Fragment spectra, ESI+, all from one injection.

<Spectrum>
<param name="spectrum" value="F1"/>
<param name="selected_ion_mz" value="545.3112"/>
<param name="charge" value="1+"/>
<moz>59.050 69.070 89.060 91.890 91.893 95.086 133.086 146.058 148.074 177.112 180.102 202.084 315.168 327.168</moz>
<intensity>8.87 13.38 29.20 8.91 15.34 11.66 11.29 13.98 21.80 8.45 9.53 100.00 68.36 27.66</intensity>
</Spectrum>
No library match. No confident formula. Low-mass fragments fit 133.086 C6H13O3+, 95.086 C7H11+, 89.060 C4H9O2+, 69.070 C5H9+, 59.050 C3H7O+. Possible markers: 89.060 (polyethylene glycol unit). It comes off at 277 s.

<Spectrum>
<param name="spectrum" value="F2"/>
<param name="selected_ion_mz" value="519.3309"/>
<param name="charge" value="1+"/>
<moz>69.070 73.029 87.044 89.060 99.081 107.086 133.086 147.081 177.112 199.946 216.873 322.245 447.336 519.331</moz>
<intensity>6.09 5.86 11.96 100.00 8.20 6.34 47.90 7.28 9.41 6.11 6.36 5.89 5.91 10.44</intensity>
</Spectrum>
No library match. No confident formula. Low-mass fragments fit 133.086 C6H13O3+, 107.086 C8H11+, 99.081 C6H11O+, 89.060 C4H9O2+, 87.044 C4H7O2+, 73.029 C3H5O2+, 69.070 C5H9+. Possible markers: 133.086 (polyethylene glycol unit), 89.060 (polyethylene glycol unit). It comes off at 279 s.

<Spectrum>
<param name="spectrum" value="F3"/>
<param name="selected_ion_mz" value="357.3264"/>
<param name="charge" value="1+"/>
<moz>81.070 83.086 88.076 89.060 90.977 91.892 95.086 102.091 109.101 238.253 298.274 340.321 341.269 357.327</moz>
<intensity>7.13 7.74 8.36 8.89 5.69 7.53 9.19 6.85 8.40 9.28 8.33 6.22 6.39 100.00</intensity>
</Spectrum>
Ion formula probably C24H41N2+. It comes off at 356 s.

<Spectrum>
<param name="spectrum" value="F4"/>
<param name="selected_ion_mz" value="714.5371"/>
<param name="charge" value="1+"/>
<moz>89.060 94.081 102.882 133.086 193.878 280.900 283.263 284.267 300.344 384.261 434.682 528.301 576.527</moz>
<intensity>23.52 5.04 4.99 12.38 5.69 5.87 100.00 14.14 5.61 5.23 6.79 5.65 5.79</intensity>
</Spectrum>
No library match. No confident formula. Low-mass fragments fit 133.086 C6H13O3+, 89.060 C4H9O2+. Possible markers: 89.060 (polyethylene glycol unit). It comes off at 411 s.

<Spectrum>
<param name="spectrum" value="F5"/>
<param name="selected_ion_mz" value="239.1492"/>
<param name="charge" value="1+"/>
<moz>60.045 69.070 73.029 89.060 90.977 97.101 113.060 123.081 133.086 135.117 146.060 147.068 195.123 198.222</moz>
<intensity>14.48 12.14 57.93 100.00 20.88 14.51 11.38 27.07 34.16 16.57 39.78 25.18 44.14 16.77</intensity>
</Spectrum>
Tentatively pentaethylene glycol, OCCOCCOCCOCCOCCO or a related isomer (C10H22O6, [M+H]+). Estimated probability 0.58. It comes off at 448 s.
Candidates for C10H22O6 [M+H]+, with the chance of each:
43% pentaethylene glycol, OCCOCCOCCOCCOCCO
57% not listed
Peak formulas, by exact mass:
69.070 = C5H9+ loss of C5H14O6
73.029 = C3H5O2+ loss of C7H18O4
89.060 = C4H9O2+ loss of C6H14O4
97.101 = C7H13+ loss of C3H10O6
113.060 = C6H9O2+ loss of C4H14O4
123.081 = C8H11O+ loss of C2H12O5
133.086 = C6H13O3+ loss of C4H10O3
195.123 = C8H19O5+ loss of C2H4O

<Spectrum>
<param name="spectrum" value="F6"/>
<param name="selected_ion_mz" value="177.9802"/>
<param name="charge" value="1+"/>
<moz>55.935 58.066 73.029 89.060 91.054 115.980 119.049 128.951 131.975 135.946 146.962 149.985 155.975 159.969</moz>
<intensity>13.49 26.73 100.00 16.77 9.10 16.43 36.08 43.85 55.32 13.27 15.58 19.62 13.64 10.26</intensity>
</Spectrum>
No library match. No confident formula. Neutral losses: H2O to 159.969, CO to 149.985, CH2O2 to 131.975. It comes off at 521 s.

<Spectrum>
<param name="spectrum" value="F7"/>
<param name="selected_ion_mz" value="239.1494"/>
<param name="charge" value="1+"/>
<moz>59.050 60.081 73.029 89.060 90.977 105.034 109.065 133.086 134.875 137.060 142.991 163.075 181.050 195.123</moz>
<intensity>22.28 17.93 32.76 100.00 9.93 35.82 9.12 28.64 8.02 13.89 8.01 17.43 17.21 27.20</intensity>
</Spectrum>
Likely pentaethylene glycol, OCCOCCOCCOCCOCCO or a close isomer (C10H22O6, [M+H]+). Likely class: Organooxygen compounds. Estimated probability 0.73. It comes off at 540 s.
Candidates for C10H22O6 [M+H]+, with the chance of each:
34% pentaethylene glycol, OCCOCCOCCOCCOCCO
66% not listed
Peak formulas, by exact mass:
59.050 = C3H7O+ loss of C7H16O5
73.029 = C3H5O2+ loss of C7H18O4
89.060 = C4H9O2+ loss of C6H14O4
105.034 = C7H5O+ loss of C3H18O5
109.065 = C7H9O+ loss of C3H14O5
133.086 = C6H13O3+ loss of C4H10O3
137.060 = C8H9O2+ loss of C2H14O4
195.123 = C8H19O5+ loss of C2H4O

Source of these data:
Organism: Homo sapiens
Instrument: Q Exactive
Study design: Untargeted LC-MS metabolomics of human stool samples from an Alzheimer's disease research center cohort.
Material: stool
Dataset: U19 Stanford ADRC Samples
MassIVE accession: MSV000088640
